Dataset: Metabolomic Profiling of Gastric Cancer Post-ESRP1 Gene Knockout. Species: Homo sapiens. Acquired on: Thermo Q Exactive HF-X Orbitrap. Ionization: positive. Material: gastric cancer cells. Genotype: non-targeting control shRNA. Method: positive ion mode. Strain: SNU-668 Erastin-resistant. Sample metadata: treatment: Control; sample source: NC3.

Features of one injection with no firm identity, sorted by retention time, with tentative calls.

Scan(spectrum="F1", charge="1+", parentMz=449.3594, rtSec=411, collisionEnergy=40, peaks=[(50.0370,1),(337.2343,1,"C18H34NaO4+"),(449.3590,100,"precursor")])
ID: C26H50NaO4+; most likely C26H50O4 as [M+Na]+. No structure assigned. Class: Fatty Acyls.
Chance of each structure for C26H50O4 [M+Na]+: bis (2ethylhexyl) sebacate, CCCCC(CC)COC(=O)CCCCCCCCC(=O)OCC(CC)CCCC (16%); Dioctyl sebacate, CCCCCCCCOC(=O)CCCCCCCCC(=O)OCCCCCCCC (12%); bis(6-methylheptyl) decanedioate, CC(C)CCCCCOC(=O)CCCCCCCCC(=O)OCCCCCC(C)C (7%); other (65%)

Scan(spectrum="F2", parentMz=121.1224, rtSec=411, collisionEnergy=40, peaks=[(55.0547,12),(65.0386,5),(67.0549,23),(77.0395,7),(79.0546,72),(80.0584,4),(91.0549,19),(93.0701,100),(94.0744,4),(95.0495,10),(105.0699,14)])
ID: No confident match or formula.

Scan(spectrum="F3", parentMz=177.0880, rtSec=411, collisionEnergy=40, peaks=[(55.0297,8,"C2H3N2+"),(56.0499,3,"C3H6N+"),(57.0450,2,"C2H5N2+"),(67.0543,1),(69.0452,28,"C3H5N2+"),(79.0544,3),(80.0248,8,"C3H2N3+ (C4H7N3 lost)"),(81.0695,3),(82.0403,5,"C3H4N3+ (C4H5N3 lost)"),(84.0559,1,"C3H6N3+ (C4H3N3 lost)"),(91.0542,2),(93.0698,4),(94.0401,4,"C4H4N3+ (C3H5N3 lost)"),(94.9007,1),(95.0856,3),(96.0558,18,"C4H6N3+ (C3H3N3 lost)"),(107.0354,2,"C4H3N4+ (C3H6N2 lost)"),(107.0861,4),(121.0504,3,"C5H5N4+ (C2H4N2 lost)"),(121.1015,5),(123.0660,5,"C5H7N4+ (C2H2N2 lost)"),(135.1165,3),(135.9270,2),(136.0618,2,"C5H6N5+ (C2H3N lost)"),(148.0606,5),(149.0693,2),(150.0769,2,"C6H8N5+ (HCN lost)"),(177.0881,100,"precursor")])
ID: C7H9N6+; most likely C7H8N6 as [M+H]+. No structure assigned.

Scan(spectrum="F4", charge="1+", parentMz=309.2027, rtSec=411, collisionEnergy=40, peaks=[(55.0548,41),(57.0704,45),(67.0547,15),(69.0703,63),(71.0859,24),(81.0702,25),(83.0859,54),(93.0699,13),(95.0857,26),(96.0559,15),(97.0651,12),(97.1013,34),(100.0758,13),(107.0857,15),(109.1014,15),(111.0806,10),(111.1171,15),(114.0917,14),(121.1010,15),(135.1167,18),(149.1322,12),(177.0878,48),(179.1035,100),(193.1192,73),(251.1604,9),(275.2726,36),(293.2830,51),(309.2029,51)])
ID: Ranked ion formulas (unconfirmed): C14H25N6O2+ 0.44. Small ions: 114.0917 C6H12NO+, 111.1171 C8H15+, 111.0806 C7H11O+, 109.1014 C8H13+, 107.0857 C8H11+, 100.0758 C5H10NO+, 97.1013 C7H13+, 97.0651 C6H9O+, 96.0559 C4H6N3+, 95.0857 C7H11+, 93.0699 C7H9+, 83.0859 C6H11+, 81.0702 C6H9+, 71.0859 C5H11+, 69.0703 C5H9+, 67.0547 C5H7+, 57.0704 C4H9+, 55.0548 C4H7+.

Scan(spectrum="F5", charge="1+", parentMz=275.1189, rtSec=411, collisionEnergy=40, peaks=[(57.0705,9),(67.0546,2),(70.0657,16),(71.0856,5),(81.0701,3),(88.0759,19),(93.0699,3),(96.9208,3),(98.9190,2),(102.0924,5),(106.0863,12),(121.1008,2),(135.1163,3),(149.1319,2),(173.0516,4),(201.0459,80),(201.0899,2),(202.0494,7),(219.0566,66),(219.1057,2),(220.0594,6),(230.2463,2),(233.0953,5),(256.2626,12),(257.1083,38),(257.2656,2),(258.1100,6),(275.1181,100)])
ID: Mass differences fit H2O to 257.1083, C4H8 to 219.0566. Small ions: 106.0863 C4H12NO2+, 88.0759 C4H10NO+, 71.0856 C5H11+, 70.0657 C4H8N+, 57.0705 C4H9+.

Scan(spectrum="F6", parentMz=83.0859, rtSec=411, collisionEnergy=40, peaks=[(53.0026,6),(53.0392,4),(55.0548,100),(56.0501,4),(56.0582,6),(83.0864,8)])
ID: Mass differences fit C2H4 to 55.0548. Small ions: 55.0548 C4H7+. The spectrum may be mixed.

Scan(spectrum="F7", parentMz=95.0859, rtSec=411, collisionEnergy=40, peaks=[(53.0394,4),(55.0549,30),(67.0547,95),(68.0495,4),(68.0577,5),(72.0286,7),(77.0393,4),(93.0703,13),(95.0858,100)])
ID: Mass differences fit C2H4 to 67.0547. Small ions: 93.0703 C7H9+, 67.0547 C5H7+.

Scan(spectrum="F8", parentMz=279.1585, rtSec=412, collisionEnergy=40, peaks=[(55.0548,47,"C4H7+"),(57.0704,22,"C4H9+"),(67.0548,42,"C5H7+"),(69.0703,60,"C5H9+"),(79.0546,12,"C6H7+"),(81.0703,69,"C6H9+"),(83.0859,45,"C6H11+"),(93.0703,17,"C7H9+"),(95.0857,67,"C7H11+"),(97.1015,27,"C7H13+"),(107.0855,16,"C8H11+"),(109.1013,44,"C8H13+"),(114.0914,14),(119.0858,13,"C9H11+"),(121.1011,16,"C9H13+"),(123.1168,21,"C9H15+"),(133.1008,16,"C10H13+"),(135.1170,17,"C10H15+"),(137.1328,11,"C10H17+"),(142.1229,12),(147.1166,13,"C11H15+"),(149.0230,64,"C8H5O3+"),(149.1322,15,"C11H17+"),(161.1325,13,"C12H17+"),(163.1475,12,"C12H19+"),(165.1633,13,"C12H21+"),(245.2260,59),(263.2361,100)])
ID: C16H23O4+; most likely C16H22O4 as [M+H]+. No structure assigned. Class: Benzene and substituted derivatives.
Chance of each structure for C16H22O4 [M+H]+: Dibutyl phthalate, CCCCOC(=O)c1ccccc1C(=O)OCCCC (30%); Diisobutyl phthalate, CC(C)COC(=O)c1ccccc1C(=O)OCC(C)C (11%); other (59%)

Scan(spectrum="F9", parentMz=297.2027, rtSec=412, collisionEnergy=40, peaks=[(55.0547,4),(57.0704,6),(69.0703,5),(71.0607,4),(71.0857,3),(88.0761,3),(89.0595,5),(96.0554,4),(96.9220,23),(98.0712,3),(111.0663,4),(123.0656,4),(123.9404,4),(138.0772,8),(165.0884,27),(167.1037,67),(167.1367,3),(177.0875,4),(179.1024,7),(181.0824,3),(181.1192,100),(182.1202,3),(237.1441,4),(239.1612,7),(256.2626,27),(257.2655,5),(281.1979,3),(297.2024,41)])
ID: Ranked ion formulas (unconfirmed): C13H25N6O2+ 0.25. Small ions: 138.0772 C5H8N5+, 89.0595 C4H9O2+, 57.0704 C4H9+.

Scan(spectrum="F10", charge="1+", parentMz=281.1957, rtSec=412, collisionEnergy=40, peaks=[(55.0548,67,"C4H7+"),(57.0704,55,"C4H9+"),(67.0547,27,"C5H7+"),(69.0703,100,"C5H9+"),(71.0860,28,"C5H11+"),(79.0546,13,"C6H7+"),(81.0703,46,"C6H9+"),(83.0859,75,"C6H11+"),(85.1016,12,"C6H13+"),(86.0605,14),(93.0701,22,"C7H9+"),(95.0858,44,"C7H11+"),(97.0651,19,"C6H9O+"),(97.1014,53,"C7H13+"),(100.0759,20),(107.0857,20,"C8H11+"),(109.1013,26,"C8H13+"),(111.0806,16,"C7H11O+"),(111.1170,21,"C8H15+"),(114.0914,22),(121.1012,23,"C9H13+"),(123.1169,12,"C9H15+"),(128.1069,12),(135.1167,24,"C10H15+"),(149.1320,19,"C11H17+"),(247.2413,43),(263.2360,11),(265.2519,47)])
ID: Tentative composition C13H29O6+. The spectrum may be mixed.

Scan(spectrum="F11", charge="1+", parentMz=514.4817, rtSec=412, collisionEnergy=40, peaks=[(88.1124,100,"C5H14N+"),(89.0605,6),(102.1280,5,"C6H16N+"),(103.9480,4),(112.8956,11),(139.9124,5)])
ID: Tentative composition C31H64NO4+. This scan alone may not settle the call.

Scan(spectrum="F12", parentMz=116.1435, rtSec=412, collisionEnergy=40, peaks=[(70.0655,6),(72.0813,2),(74.0968,100,"C4H12N+ (C3H6 lost)"),(75.1002,5),(116.1434,76,"precursor")])
ID: C7H18N+; most likely C7H17N as [M+H]+. No structure assigned. Class: Organonitrogen compounds.
Chance of each structure for C7H17N [M+H]+: Butylisopropylamine, CCCCNC(C)C (17%); methanidyl(dipropyl)azanium, [CH2-][NH+](CCC)CCC (3%); other (80%)

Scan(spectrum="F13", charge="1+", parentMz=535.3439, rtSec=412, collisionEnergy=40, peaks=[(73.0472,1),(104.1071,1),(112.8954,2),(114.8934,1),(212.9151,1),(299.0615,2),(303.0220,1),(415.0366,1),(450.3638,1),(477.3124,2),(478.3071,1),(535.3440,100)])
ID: Reads as siloxane background ion. This scan alone may not settle the call.

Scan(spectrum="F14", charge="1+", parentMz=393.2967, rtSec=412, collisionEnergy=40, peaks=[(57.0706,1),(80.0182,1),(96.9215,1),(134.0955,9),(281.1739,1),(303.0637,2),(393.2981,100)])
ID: The ion is C22H42NaO4+. This scan alone may not settle the call.

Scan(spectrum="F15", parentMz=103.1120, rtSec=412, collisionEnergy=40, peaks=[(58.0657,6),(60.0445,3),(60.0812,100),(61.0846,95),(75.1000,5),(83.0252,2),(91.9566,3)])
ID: Small ions: 60.0812 C3H10N+, 58.0657 C3H8N+. The spectrum may be mixed.

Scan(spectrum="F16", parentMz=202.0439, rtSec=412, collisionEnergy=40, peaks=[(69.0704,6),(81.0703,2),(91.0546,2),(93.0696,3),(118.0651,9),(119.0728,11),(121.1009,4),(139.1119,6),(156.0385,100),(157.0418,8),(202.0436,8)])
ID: The ion is C9H11ClNO2+. What was isolated is the M+2 isotope of that ion.

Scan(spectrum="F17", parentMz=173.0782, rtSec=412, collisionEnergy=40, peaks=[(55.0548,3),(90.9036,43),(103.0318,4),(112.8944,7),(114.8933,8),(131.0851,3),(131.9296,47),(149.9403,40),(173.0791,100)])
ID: Reads as inorganic or metal-containing ion.

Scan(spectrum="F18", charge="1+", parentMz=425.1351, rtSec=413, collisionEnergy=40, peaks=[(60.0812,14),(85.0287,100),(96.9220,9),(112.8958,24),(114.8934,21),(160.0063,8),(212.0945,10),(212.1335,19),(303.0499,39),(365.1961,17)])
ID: Tentative composition C22H26KO6+. Another ion of the same compound would help confirm this.

Scan(spectrum="F19", charge="1+", parentMz=563.5497, rtSec=413, collisionEnergy=40, peaks=[(55.0548,16,"C4H7+"),(57.0705,14,"C4H9+"),(67.0548,5,"C5H7+"),(69.0703,25,"C5H9+"),(71.0859,7,"C5H11+"),(81.0703,13,"C6H9+"),(83.0860,23,"C6H11+"),(89.0594,4),(93.0701,5,"C7H9+"),(95.0854,7,"C7H11+"),(96.9226,4),(97.0644,4,"C6H9O+"),(97.1014,15,"C7H13+"),(100.0757,7,"C5H10NO+"),(104.1075,4),(109.1013,7,"C8H13+"),(111.1167,5,"C8H15+"),(112.8960,9),(114.0908,6,"C6H12NO+"),(114.8957,3),(135.1169,5,"C10H15+"),(149.1320,5,"C11H17+"),(247.2424,10,"C18H31+"),(265.2519,21,"C18H33O+"),(282.2781,100),(283.2829,13),(303.0353,5),(424.1687,3)])
ID: The ion is C36H71N2O2+. Class: Fatty Acyls.
